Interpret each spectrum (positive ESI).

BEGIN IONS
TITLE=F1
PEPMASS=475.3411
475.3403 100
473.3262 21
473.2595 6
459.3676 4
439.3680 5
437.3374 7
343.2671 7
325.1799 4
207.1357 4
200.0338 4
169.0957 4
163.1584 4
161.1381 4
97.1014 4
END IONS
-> Tentative composition C29H47O5+. This scan alone may not settle the call. RT = 307 s

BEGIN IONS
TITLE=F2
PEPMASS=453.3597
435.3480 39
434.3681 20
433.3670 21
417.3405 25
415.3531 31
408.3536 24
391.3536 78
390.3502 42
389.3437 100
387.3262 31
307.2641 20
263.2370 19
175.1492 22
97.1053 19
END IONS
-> Tentative composition C27H49O5+. This scan alone may not settle the call. Estimated probability 0.86. RT = 305 s.
Fragment ions: 435.3480 = C27H47O4+ loss of H2O; 417.3405 = C27H45O3+ loss of 2 H2O; 391.3536 = C26H47O2+ loss of CH2O3; 389.3437 = C26H45O2+ loss of CH2O2 + H2O; 387.3262 = C26H43O2+ loss of CH6O3; 307.2641 = C20H35O2+; 263.2370 = C18H31O+; 175.1492 = C13H19+
Structure candidates for C27H48O5 [M+H]+, most likely first: 5alpha-cholestan-3beta,6beta,15alpha,16beta,26-pentol, CC(CO)CCCC(C)C1C(O)C(O)C2C3CC(O)C4CC(O)CCC4(C)C3CCC12C, p=0.06; 5alpha-cholestan-3beta,6alpha,8beta,15alpha,24S-triol, CC(C)C(O)CCC(C)C1CC(O)C2C1(C)CCC1C3(C)CCC(O)CC3C(O)CC12O, p=0.05; CC(CO)CCCC(C)C1CC(O)C2C3CC(O)C4(O)CC(O)CCC4(C)C3CCC12C, p=0.04; not listed, p=0.85

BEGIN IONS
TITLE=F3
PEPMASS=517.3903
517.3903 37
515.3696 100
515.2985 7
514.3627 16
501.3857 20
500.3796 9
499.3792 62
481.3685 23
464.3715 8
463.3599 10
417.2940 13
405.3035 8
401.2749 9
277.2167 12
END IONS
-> Tentative composition C32H53O5+. RT = 310 s

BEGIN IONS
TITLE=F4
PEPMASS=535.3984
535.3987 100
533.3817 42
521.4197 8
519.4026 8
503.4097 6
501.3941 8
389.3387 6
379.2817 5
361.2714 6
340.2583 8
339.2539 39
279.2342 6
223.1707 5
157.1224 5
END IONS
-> Tentative composition C32H55O6+. This scan alone may not settle the call. Estimated probability 0.75. RT = 314 s.
Fragment ions: 535.3987 = C32H55O6+ precursor; 389.3387 = C26H45O2+; 379.2817 = C23H39O4+; 361.2714 = C23H37O3+; 339.2539 = C20H35O4+; 279.2342 = C18H31O2+; 223.1707 = C14H23O2+; 157.1224 = C9H17O2+

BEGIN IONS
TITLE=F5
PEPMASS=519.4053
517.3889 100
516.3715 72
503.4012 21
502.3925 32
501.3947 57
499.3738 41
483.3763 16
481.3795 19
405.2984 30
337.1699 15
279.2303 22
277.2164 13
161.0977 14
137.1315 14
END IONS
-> Tentative composition C32H55O5+. This scan alone may not settle the call. RT = 314 s

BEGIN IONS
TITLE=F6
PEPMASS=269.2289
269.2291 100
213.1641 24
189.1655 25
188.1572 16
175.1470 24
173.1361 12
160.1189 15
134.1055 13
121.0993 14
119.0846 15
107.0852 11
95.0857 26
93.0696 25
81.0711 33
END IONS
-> Tentative composition C20H29+. Estimated probability 0.68. RT = 311 s.
Fragment ions: 269.2291 = C20H29+ precursor; 213.1641 = C16H21+ loss of C4H8; 189.1655 = C14H21+ loss of C6H8; 175.1470 = C13H19+ loss of C7H10; 119.0846 = C9H11+; 107.0852 = C8H11+; 95.0857 = C7H11+; 93.0696 = C7H9+; 81.0711 = C6H9+
Structure candidates for C20H28 [M+H]+, most likely first: Anhydrovitamin A, C=CC(C)=CC=CC(C)=CC=C1C(C)=CCCC1(C)C, p=0.25; CC1=CC2=CCC3C4CC=CC4(C)CCC3C2(C)CC1, p=0.05; not listed, p=0.70

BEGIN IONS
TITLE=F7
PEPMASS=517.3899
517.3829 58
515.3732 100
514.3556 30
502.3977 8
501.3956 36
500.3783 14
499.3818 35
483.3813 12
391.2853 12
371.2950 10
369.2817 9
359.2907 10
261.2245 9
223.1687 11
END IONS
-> Tentative composition C32H53O5+. RT = 312 s

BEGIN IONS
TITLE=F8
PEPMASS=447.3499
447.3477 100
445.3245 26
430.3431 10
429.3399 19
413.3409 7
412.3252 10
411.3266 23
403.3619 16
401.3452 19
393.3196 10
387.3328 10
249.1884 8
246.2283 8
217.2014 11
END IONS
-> Composition C28H47O4+; not identified further. This scan alone may not settle the call. Estimated probability 0.92. RT = 315 s.
Fragment ions: 447.3477 = C28H47O4+ precursor; 429.3399 = C28H45O3+ loss of H2O; 411.3266 = C28H43O2+ loss of 2 H2O; 403.3619 = C27H47O2+ loss of CO2; 401.3452 = C27H45O2+ loss of CH2O2; 393.3196 = C28H41O+ loss of 3 H2O

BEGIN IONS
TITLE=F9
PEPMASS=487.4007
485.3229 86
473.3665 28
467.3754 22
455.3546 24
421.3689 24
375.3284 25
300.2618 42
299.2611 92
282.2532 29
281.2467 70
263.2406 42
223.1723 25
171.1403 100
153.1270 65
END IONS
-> Tentative composition C28H55O6+. RT = 309 s

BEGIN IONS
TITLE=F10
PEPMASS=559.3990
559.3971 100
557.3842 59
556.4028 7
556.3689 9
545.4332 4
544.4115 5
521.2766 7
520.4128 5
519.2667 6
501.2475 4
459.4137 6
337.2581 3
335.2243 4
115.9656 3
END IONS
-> Tentative composition C32H56NaO6+. This ion alone may not settle the call. RT = 307 s

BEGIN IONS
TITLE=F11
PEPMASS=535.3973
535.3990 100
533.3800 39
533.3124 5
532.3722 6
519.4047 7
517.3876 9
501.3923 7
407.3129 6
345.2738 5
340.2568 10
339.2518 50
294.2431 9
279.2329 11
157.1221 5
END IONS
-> Tentative composition C32H55O6+. This scan alone may not settle the call. RT = 313 s

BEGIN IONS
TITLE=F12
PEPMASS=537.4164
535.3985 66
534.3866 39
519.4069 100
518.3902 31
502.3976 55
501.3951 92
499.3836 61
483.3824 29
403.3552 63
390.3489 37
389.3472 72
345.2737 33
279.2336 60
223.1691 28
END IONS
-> Tentative composition C32H57O6+. Estimated probability 0.54. RT = 307 s.
Fragment ions: 519.4069 = C32H55O5+ loss of H2O; 501.3951 = C32H53O4+ loss of 2 H2O; 483.3824 = C32H51O3+ loss of 3 H2O; 403.3552 = C27H47O2+; 279.2336 = C18H31O2+; 223.1691 = C14H23O2+
Structure candidates for C32H56O6 [M+H]+, most likely first: C=CC=CC(C)C1OC(=O)CCCCC(C)C(O)CC(O)C=CC(C)C(O)C(C)CC(C)CCC(O)C1C, p=0.31; C=CC=CC(C)C(O)C(C)C1CCC(C)CC(C)C(O)C(C)C=CC(O)CC(O)C(C)CCCCC(=O)O1, p=0.06; not listed, p=0.63

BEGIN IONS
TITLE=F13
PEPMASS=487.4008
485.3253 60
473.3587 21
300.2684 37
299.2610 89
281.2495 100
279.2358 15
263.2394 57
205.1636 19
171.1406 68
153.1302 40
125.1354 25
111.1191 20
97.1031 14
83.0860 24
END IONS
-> Tentative composition C28H55O6+. Class: Fatty Acyls. Estimated probability 0.79. RT = 308 s.
Fragment ions: 299.2610 = C18H35O3+; 281.2495 = C18H33O2+; 263.2394 = C18H31O+; 97.1031 = C7H13+; 83.0860 = C6H11+

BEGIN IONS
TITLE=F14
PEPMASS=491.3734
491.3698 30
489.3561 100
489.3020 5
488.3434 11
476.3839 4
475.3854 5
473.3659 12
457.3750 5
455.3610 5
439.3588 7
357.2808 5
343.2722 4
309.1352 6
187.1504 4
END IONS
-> Tentative composition C30H51O5+. RT = 307 s

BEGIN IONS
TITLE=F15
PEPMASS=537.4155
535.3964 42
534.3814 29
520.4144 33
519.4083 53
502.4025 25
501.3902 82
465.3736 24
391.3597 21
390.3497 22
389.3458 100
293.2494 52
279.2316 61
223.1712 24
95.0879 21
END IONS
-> C32H57O6+; most likely C32H56O6 as [M+H]+. No structure assigned. This scan alone may not settle the call. Estimated probability 0.71. RT = 306 s.
Fragment ions: 519.4083 = C32H55O5+ loss of H2O; 501.3902 = C32H53O4+ loss of 2 H2O; 465.3736 = C32H49O2+ loss of H8O4; 391.3597 = C26H47O2+; 389.3458 = C26H45O2+; 293.2494 = C19H33O2+; 279.2316 = C18H31O2+; 223.1712 = C14H23O2+

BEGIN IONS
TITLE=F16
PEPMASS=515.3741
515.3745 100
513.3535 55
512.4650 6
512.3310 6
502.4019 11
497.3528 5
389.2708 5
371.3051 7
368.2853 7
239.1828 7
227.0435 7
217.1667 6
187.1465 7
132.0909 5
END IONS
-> Tentative composition C30H52NaO5+. This ion alone may not settle the call. RT = 305 s

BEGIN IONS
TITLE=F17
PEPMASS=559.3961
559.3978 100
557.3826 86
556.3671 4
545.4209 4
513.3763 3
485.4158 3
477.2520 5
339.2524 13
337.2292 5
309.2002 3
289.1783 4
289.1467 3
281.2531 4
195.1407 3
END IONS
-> Tentative composition C32H56NaO6+. This ion alone may not settle the call. RT = 312 s

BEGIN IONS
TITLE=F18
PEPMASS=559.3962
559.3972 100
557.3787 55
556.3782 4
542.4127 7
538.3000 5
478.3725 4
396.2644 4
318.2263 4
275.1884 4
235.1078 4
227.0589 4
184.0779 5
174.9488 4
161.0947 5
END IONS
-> Tentative composition C32H56NaO6+. This ion alone may not settle the call. RT = 306 s

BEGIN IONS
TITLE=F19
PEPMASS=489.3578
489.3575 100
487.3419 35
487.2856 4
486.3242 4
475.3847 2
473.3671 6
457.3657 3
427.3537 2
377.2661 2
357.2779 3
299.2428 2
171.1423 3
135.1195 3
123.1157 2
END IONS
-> Composition C30H49O5+; not identified further. This scan alone may not settle the call. RT = 306 s

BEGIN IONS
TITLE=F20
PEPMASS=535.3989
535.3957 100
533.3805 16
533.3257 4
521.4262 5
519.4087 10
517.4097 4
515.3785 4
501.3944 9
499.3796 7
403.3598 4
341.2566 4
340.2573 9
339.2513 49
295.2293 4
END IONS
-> Tentative composition C32H55O6+. This scan alone may not settle the call. Estimated probability 0.75. RT = 315 s.
Fragment ions: 535.3957 = C32H55O6+ precursor; 499.3796 = C32H51O4+ loss of 2 H2O; 403.3598 = C27H47O2+; 339.2513 = C20H35O4+; 295.2293 = C18H31O3+

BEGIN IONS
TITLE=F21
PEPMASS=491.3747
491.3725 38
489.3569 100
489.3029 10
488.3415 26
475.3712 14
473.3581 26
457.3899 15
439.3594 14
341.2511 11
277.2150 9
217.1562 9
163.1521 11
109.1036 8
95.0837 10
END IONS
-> Tentative composition C30H51O5+. RT = 310 s

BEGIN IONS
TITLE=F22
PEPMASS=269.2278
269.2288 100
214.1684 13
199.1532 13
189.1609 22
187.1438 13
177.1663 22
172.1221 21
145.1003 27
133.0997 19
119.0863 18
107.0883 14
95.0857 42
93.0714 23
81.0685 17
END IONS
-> Tentative composition C20H29+. RT = 313 s

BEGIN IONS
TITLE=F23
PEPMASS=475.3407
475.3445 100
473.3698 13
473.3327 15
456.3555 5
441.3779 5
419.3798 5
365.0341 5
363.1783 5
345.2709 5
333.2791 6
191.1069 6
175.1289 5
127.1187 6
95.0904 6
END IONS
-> Tentative composition C29H47O5+. This scan alone may not settle the call. RT = 308 s

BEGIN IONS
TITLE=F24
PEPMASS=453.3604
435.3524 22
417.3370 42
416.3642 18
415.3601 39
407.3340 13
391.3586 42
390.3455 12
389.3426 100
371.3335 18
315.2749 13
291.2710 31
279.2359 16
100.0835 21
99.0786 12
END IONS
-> Tentative composition C27H49O5+. This scan alone may not settle the call. Estimated probability 0.86. RT = 307 s.
Fragment ions: 417.3370 = C27H45O3+ loss of 2 H2O; 391.3586 = C26H47O2+ loss of CH2O3; 389.3426 = C26H45O2+ loss of CH2O2 + H2O; 371.3335 = C26H43O+ loss of CH6O4; 291.2710 = C20H35O+; 99.0786 = C6H11O+
Structure candidates for C27H48O5 [M+H]+, most likely first: 5alpha-cholestan-3beta,6beta,15alpha,16beta,26-pentol, CC(CO)CCCC(C)C1C(O)C(O)C2C3CC(O)C4CC(O)CCC4(C)C3CCC12C, p=0.06; 5alpha-cholestan-3beta,6alpha,8beta,15alpha,24S-triol, CC(C)C(O)CCC(C)C1CC(O)C2C1(C)CCC1C3(C)CCC(O)CC3C(O)CC12O, p=0.05; CC(CO)CCCC(C)C1CC(O)C2C3CC(O)C4(O)CC(O)CCC4(C)C3CCC12C, p=0.04; not listed, p=0.85

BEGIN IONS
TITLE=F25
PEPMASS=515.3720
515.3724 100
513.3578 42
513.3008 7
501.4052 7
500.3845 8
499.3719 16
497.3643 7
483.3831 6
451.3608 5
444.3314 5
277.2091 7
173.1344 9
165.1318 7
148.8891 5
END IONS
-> Tentative composition C30H52NaO5+. This ion alone may not settle the call. RT = 309 s

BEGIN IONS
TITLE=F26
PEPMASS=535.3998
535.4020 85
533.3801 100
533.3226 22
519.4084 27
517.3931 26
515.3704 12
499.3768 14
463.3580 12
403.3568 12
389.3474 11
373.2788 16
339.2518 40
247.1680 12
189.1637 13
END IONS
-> Tentative composition C32H55O6+. RT = 311 s

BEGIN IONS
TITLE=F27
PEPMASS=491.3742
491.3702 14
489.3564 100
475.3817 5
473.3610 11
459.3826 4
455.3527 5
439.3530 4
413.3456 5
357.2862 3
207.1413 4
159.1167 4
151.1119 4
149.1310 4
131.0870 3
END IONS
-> Tentative composition C30H51O5+. RT = 311 s

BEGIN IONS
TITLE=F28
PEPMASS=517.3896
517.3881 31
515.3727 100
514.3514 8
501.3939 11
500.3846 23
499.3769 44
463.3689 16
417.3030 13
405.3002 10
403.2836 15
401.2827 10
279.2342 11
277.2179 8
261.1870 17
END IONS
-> Tentative composition C32H53O5+. This scan alone may not settle the call. Estimated probability 0.80. RT = 309 s.
Fragment ions: 517.3881 = C32H53O5+ precursor; 499.3769 = C32H51O4+ loss of H2O; 417.3030 = C26H41O4+; 405.3002 = C25H41O4+; 403.2836 = C25H39O4+; 401.2827 = C29H37O+; 279.2342 = C18H31O2+; 277.2179 = C18H29O2+; 261.1870 = C17H25O2+

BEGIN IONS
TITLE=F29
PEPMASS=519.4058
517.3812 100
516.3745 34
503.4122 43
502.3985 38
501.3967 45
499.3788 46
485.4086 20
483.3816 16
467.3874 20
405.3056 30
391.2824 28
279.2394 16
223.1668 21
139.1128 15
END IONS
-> Tentative composition C32H55O5+. This scan alone may not settle the call. RT = 313 s

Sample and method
Source: Homo sapiens
Instrument: maXis
Study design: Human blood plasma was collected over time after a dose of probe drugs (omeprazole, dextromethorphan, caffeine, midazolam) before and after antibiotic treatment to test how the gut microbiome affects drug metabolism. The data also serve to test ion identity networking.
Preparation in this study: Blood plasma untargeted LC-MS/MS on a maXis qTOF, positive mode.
Sample: treatment: probe drugs (omeprazole, dextromethorphan, caffeine, midazolam); clinical group: before antibiotics; material: blood plasma; time: 240 min after dosing; method: LC-MS/MS positive mode maXis
Data set: INN - Drug Metabolism Blood
Tags: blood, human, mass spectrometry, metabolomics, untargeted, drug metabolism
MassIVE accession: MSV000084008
